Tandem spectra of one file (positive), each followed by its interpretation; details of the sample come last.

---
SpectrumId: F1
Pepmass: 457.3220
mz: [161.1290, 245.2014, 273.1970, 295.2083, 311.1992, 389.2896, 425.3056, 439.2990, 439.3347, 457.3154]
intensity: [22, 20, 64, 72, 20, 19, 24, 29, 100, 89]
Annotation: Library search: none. No formula scored well. Fragments with one fitting formula: 161.1290 C7H17N2O2+. Elutes at 406 s.

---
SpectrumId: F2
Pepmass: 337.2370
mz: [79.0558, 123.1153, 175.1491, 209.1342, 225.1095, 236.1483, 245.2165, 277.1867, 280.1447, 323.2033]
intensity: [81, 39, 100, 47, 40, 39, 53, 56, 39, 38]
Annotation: Best ion formula, uncertain: C20H33O4+. A better scan would help confirm this. Elutes at 400 s.

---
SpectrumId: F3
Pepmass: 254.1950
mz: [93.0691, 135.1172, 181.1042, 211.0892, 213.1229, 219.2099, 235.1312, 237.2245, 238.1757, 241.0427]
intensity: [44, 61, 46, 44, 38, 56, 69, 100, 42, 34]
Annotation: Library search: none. No formula scored well. Fragments with one fitting formula: 135.1172 C10H15+. Elutes at 393 s.

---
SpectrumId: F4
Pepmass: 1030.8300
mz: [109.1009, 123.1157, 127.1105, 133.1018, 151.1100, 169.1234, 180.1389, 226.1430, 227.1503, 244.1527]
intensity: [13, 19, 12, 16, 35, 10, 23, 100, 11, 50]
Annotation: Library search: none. No formula scored well. Fragments with one fitting formula: 169.1234 C10H17O2+, 133.1018 C10H13+, 109.1009 C8H13+. Elutes at 394 s.

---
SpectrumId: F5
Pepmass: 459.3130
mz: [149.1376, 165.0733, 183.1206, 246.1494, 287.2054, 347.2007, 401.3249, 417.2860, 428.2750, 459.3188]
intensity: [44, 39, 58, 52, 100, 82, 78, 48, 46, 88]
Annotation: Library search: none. No formula scored well. Elutes at 396 s.

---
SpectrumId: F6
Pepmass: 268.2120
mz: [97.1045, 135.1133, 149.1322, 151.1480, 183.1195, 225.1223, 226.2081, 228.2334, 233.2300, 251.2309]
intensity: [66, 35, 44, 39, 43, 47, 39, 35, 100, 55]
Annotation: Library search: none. No formula scored well. Elutes at 404 s.

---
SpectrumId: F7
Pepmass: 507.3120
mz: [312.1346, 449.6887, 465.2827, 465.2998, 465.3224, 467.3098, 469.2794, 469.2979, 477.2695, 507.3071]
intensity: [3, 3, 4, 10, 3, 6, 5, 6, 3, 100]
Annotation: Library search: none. No formula scored well. Precursor loses C2H2O to 465.2998. Elutes at 414 s.

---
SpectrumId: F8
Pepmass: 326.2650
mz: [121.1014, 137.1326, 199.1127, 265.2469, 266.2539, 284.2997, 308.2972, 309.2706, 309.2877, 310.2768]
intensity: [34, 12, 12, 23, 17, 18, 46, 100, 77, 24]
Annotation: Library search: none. No formula scored well. Fragments with one fitting formula: 121.1014 C9H13+. Elutes at 406 s.

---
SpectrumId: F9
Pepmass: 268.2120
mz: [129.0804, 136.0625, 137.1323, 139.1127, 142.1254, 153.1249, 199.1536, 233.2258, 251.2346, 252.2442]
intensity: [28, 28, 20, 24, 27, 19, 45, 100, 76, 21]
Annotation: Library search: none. No formula scored well. Elutes at 403 s.

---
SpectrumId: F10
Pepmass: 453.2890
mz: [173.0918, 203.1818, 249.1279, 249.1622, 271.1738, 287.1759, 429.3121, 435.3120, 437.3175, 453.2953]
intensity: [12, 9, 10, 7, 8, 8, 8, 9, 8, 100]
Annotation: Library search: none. No formula scored well. Fragments with one fitting formula: 173.0918 C7H13N2O3+. Elutes at 398 s.

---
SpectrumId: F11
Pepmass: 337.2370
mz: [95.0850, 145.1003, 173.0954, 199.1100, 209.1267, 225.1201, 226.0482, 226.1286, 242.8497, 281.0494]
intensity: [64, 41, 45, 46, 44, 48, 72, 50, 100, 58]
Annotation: Best ion formula, uncertain: C20H33O4+. A better scan would help confirm this. Elutes at 399 s.

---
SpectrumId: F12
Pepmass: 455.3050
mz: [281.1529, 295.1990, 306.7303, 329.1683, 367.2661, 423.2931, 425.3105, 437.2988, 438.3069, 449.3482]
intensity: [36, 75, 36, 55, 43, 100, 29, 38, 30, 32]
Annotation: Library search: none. No formula scored well. Elutes at 409 s.

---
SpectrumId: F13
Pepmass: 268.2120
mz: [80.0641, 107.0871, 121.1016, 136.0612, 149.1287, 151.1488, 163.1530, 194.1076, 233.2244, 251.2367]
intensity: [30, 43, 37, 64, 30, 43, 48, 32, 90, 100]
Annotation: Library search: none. No formula scored well. Fragments with one fitting formula: 151.1488 C11H19+. Elutes at 402 s.

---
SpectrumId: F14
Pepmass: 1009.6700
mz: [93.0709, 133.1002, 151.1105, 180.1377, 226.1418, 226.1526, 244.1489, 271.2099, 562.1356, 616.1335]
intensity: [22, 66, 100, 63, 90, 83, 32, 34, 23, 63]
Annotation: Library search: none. No formula scored well. Elutes at 392 s.

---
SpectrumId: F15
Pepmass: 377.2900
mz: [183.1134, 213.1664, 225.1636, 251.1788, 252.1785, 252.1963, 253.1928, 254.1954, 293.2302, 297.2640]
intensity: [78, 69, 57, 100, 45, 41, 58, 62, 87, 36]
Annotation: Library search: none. No formula scored well. Elutes at 403 s.

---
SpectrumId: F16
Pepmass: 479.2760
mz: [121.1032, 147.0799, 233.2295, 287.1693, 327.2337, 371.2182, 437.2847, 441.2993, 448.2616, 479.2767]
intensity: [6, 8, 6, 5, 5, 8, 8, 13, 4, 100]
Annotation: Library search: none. No formula scored well. Elutes at 400 s.

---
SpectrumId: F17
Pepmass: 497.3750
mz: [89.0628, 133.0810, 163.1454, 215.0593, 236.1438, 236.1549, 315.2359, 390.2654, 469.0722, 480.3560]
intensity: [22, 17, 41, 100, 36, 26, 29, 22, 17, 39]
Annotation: Best ion formula, uncertain: C31H49N2O3+. Elutes at 412 s.

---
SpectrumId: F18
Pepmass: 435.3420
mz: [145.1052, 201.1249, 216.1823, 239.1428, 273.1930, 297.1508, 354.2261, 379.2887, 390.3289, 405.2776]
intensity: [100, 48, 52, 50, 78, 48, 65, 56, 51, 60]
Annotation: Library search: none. No formula scored well. Elutes at 406 s.

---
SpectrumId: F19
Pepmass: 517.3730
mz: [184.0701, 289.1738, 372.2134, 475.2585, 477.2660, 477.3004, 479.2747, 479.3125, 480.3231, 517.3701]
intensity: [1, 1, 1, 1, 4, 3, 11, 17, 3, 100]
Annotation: Best ion formula, uncertain: C26H54NaO8+. Another ion of the same compound would help confirm this. Elutes at 397 s.

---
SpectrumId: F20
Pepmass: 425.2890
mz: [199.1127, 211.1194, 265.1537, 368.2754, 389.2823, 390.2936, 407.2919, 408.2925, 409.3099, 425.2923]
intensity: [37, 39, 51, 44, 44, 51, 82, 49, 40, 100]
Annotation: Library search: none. No formula scored well. Elutes at 405 s.

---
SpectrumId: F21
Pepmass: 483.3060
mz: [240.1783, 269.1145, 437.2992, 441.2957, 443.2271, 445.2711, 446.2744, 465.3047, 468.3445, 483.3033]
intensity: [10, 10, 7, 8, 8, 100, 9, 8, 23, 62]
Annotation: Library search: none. Tentative formulas, best first: C25H43N2O7+ (49% of fragment height). Elutes at 401 s.

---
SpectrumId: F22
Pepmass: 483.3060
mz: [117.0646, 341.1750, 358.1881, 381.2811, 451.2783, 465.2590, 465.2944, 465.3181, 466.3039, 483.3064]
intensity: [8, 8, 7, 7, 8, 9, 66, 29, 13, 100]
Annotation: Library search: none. No formula scored well. Precursor loses H2O to 465.2944, CH4O to 451.2783. Elutes at 398 s.

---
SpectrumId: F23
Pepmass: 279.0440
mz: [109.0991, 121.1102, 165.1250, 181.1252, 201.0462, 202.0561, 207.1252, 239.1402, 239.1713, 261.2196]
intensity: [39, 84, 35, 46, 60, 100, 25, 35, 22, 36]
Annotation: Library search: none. No formula scored well. Elutes at 408 s.

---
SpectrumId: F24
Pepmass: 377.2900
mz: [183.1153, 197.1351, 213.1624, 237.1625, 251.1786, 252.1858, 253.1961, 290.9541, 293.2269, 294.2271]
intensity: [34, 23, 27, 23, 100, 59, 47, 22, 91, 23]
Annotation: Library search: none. No formula scored well. Elutes at 401 s.

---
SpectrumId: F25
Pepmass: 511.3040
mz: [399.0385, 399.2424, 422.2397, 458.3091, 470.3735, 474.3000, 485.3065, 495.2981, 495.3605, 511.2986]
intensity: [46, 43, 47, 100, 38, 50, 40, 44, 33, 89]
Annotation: Best ion formula, uncertain: C29H44NaO6+. Elutes at 405 s.

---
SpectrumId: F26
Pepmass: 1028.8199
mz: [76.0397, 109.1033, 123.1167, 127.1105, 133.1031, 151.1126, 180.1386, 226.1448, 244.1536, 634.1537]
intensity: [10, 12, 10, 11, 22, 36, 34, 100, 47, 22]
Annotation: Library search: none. No formula scored well. Fragments with one fitting formula: 151.1126 C10H15O+, 123.1167 C9H15+, 76.0397 C2H6NO2+. Elutes at 394 s.

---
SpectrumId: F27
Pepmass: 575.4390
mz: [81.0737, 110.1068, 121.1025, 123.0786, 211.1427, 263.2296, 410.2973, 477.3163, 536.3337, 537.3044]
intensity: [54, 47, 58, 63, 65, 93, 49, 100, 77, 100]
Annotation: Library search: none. No formula scored well. Elutes at 414 s.

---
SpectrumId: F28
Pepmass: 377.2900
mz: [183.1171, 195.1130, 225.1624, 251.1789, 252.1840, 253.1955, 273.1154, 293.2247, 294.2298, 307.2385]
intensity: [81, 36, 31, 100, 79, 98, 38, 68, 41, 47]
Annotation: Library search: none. No formula scored well. Elutes at 402 s.

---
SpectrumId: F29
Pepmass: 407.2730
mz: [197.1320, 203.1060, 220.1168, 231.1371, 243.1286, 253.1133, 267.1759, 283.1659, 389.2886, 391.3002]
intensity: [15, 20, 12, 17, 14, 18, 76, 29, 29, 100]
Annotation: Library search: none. No formula scored well. Elutes at 414 s.

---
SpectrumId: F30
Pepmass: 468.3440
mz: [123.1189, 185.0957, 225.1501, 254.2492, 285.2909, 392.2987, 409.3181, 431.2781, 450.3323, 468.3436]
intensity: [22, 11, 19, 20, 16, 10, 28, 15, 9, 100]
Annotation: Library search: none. No formula scored well. Precursor loses H2O to 450.3323. Elutes at 410 s.

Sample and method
Species: Lecanicillium psalliotae
MS platform: Xevo TQ MS
Strain: H35
Medium: brown rice
Study: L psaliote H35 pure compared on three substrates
Keywords: Hyperparasite fungi
